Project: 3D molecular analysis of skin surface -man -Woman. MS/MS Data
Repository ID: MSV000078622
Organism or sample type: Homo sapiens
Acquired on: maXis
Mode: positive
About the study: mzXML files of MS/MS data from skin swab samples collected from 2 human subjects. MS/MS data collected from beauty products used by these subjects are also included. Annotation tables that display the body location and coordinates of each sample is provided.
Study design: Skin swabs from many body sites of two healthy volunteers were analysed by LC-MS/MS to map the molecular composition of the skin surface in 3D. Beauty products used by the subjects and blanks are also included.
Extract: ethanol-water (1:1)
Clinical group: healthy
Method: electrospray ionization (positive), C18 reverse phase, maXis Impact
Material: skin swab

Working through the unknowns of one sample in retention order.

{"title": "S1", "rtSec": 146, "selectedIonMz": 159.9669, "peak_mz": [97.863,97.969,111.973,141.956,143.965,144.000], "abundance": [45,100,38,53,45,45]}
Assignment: Likely inorganic or metal-containing ion.

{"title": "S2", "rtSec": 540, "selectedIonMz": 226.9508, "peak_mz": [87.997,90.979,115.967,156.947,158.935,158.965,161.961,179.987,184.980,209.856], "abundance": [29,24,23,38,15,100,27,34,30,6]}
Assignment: Likely inorganic or metal-containing ion.

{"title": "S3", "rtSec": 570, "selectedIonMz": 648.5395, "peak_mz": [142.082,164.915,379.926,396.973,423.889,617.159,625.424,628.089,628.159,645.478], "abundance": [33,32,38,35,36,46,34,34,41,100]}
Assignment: Likely inorganic or metal-containing ion.

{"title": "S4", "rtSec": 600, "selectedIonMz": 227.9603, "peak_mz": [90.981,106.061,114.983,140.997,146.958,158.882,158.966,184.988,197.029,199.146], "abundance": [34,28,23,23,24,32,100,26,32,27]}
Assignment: Likely inorganic or metal-containing ion.
